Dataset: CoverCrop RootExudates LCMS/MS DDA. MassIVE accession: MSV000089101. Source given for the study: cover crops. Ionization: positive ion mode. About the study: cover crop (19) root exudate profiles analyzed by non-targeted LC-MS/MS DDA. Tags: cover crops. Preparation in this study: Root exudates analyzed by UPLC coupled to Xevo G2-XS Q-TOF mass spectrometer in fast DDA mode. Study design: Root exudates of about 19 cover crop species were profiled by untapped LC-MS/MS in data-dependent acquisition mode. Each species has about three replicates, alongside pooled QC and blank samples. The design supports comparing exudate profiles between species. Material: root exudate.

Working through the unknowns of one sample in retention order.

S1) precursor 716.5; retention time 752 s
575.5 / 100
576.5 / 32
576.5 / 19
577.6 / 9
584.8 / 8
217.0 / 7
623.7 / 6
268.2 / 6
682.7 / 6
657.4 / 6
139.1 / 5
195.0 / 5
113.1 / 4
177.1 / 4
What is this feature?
Likely formula C39H74NO8P ([M+H]+, ion C39H75NO8P+). Confidence 0.76.

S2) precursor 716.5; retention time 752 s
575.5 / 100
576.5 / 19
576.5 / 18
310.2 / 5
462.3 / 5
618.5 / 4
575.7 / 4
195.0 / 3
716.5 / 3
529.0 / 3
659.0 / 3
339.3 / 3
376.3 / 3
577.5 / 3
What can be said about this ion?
Tentative composition C39H75NO8P+. Confidence 0.51.

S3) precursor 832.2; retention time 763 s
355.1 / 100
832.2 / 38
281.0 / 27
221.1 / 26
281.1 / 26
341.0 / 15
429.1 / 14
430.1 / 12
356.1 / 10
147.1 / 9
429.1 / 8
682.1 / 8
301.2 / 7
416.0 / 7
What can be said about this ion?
Reads as siloxane background ion. This scan alone may not settle the call. Confidence 0.93.

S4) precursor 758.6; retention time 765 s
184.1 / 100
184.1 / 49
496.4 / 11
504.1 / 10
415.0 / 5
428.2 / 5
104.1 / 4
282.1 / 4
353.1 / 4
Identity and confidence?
Likely formula C42H80NO8P ([M+H]+, ion C42H81NO8P+). Confidence 0.82.

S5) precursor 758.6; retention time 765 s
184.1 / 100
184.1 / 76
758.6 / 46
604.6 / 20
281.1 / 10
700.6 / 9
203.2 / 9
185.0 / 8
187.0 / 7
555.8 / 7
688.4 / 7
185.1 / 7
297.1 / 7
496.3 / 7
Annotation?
Tentative composition C42H81NO8P+. Confidence 0.60.

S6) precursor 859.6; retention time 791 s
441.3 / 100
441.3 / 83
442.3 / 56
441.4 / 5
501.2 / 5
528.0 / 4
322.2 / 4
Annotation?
Tentative composition C52H84NaO8+. This scan alone may not settle the call.

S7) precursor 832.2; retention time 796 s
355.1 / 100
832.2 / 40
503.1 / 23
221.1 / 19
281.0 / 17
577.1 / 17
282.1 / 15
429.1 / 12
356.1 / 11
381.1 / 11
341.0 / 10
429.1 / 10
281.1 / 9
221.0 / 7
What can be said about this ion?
Reads as siloxane background ion. This scan alone may not settle the call. Confidence 0.93.

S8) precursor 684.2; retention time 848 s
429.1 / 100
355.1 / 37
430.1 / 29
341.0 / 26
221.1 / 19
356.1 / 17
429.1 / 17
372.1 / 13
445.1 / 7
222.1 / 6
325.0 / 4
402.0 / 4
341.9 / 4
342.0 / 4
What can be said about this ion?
Reads as siloxane background ion. This scan alone may not settle the call. Confidence 0.93.

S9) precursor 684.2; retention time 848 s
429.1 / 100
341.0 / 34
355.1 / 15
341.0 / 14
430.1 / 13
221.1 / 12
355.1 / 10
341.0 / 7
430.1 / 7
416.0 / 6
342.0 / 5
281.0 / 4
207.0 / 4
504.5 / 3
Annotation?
Reads as siloxane background ion. Confidence 0.95.

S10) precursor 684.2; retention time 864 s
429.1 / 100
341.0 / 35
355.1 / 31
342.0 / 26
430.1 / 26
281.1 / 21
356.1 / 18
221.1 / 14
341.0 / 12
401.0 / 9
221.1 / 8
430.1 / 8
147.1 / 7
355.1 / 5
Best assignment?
Reads as siloxane background ion. This scan alone may not settle the call. Confidence 0.93.

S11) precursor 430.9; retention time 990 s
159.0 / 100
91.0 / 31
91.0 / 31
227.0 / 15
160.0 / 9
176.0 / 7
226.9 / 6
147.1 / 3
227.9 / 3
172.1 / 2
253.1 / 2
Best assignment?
Probably not a sample metabolite as such: salt cluster ion, C3H6O11S2F3Na4+. Confidence 0.92.

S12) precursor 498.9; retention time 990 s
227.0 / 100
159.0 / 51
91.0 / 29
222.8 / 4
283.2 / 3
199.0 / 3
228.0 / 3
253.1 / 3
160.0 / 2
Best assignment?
Reads as inorganic or metal-containing ion. Confidence 0.80.

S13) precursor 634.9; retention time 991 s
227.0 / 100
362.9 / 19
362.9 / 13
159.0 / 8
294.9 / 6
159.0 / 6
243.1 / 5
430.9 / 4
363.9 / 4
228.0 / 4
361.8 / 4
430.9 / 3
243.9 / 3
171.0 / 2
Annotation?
Reads as inorganic or metal-containing ion. Confidence 0.80.

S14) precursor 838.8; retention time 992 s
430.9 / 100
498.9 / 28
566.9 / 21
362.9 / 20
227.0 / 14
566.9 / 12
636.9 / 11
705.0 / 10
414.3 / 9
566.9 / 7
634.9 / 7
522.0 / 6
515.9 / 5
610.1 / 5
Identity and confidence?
Probably not a sample metabolite as such: salt cluster ion, C12H8O20F6Na11+. This scan alone may not settle the call. Confidence 0.91.

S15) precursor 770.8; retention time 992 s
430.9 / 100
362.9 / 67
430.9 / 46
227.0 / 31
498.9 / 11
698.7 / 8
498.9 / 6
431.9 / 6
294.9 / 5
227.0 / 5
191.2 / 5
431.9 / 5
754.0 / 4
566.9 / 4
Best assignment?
Probably not a sample metabolite as such: salt cluster ion, C11H7O18F6Na10+. This scan alone may not settle the call. Confidence 0.88.
